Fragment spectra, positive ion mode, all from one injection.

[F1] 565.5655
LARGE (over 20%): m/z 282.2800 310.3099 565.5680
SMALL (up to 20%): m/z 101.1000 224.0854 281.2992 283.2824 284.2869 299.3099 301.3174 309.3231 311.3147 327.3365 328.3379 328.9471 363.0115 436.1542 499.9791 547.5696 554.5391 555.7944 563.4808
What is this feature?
Likely N-[2-(hexadecanoylamino)ethyl]octadecanamide, CCCCCCCCCCCCCCCCCC(=O)NCCNC(=O)CCCCCCCCCCCCCCC or a close isomer (C36H72N2O2, [M+H]+). RT 440 s.
Annotated peaks: 565.5680 C36H73N2O2+ precursor | 327.3365 C20H43N2O+ | 310.3099 C20H40NO+ | 309.3231 C20H41N2+ | 301.3174 C18H41N2O+ | 282.2800 C18H36NO+
Chance of each structure for C36H72N2O2 [M+H]+: N-[2-(hexadecanoylamino)ethyl]octadecanamide, CCCCCCCCCCCCCCCCCC(=O)NCCNC(=O)CCCCCCCCCCCCCCC 71% | something else 29%

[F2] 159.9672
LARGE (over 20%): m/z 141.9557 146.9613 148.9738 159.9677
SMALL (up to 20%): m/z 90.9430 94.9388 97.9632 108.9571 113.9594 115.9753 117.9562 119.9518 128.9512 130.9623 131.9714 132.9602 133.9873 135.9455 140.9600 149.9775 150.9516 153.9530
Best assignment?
Reads as inorganic or metal-containing ion. This scan alone may not settle the call. RT 453 s.

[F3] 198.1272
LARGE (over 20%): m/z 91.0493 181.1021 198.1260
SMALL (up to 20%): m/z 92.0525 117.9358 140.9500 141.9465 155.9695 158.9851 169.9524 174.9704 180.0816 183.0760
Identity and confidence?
Tentative composition C14H16N+. RT 450 s.

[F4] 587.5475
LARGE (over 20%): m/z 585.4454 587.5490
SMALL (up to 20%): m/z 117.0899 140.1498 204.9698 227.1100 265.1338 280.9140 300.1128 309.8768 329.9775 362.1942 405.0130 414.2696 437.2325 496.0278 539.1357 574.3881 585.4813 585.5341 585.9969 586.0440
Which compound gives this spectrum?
Composition C36H72N2NaO2+; not identified further. This ion alone may not settle the call. RT 443 s.

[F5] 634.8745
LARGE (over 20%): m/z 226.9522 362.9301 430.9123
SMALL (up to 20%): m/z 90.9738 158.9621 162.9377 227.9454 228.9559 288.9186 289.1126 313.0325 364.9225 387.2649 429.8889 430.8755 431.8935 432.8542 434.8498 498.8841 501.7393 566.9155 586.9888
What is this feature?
Reads as inorganic or metal-containing ion. RT 449 s.

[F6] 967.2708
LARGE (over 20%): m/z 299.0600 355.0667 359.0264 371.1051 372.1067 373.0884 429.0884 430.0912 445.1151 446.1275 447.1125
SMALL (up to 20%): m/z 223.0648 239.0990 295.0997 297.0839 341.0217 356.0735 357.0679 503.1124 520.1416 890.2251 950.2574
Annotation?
Reads as siloxane background ion. This scan alone may not settle the call. RT 436 s.

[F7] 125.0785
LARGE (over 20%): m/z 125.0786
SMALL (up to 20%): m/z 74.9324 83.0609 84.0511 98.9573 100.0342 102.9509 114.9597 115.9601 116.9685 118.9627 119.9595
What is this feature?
Reads as inorganic or metal-containing ion. RT 448 s.

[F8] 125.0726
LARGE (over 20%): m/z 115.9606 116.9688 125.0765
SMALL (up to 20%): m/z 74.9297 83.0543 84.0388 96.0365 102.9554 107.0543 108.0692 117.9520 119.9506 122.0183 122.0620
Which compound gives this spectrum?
Reads as inorganic or metal-containing ion. RT 447 s.

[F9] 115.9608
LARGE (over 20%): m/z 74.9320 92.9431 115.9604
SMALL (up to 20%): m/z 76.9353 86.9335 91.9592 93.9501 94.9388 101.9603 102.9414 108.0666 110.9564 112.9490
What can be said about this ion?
Reads as inorganic or metal-containing ion. RT 447 s.

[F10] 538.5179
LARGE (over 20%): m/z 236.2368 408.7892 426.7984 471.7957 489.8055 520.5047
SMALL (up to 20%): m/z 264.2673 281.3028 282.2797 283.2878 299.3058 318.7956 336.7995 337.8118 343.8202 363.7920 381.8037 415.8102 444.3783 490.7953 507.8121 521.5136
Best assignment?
Tentative composition C34H68NO3+. Much of the strong signal is not assigned to this ion. RT 436 s.

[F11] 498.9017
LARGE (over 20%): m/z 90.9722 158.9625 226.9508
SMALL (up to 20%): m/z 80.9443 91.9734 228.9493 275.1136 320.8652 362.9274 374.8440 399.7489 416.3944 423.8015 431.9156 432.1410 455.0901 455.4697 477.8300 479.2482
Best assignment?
Reads as inorganic or metal-containing ion. RT 450 s.

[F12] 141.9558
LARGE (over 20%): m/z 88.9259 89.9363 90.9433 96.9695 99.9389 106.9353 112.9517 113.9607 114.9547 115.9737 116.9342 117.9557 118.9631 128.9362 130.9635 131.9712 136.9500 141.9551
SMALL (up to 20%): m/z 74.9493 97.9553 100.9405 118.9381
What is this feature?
Reads as inorganic or metal-containing ion. RT 451 s.

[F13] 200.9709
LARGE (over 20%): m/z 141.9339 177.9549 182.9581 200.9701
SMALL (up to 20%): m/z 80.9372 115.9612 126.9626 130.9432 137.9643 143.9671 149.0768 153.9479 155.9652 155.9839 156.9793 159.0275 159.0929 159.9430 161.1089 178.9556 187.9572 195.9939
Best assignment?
Reads as inorganic or metal-containing ion. This scan alone may not settle the call. RT 448 s.

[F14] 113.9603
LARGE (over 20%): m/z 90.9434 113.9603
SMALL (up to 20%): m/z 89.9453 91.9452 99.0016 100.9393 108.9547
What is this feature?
Reads as inorganic or metal-containing ion. RT 452 s.

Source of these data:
Organism or sample type: Homo sapiens
Instrument: maXis
Study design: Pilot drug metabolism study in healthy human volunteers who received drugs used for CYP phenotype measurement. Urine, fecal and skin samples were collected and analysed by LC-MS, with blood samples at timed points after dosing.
Material: feces
Clinical group: healthy
Data set: DrugMetabolism
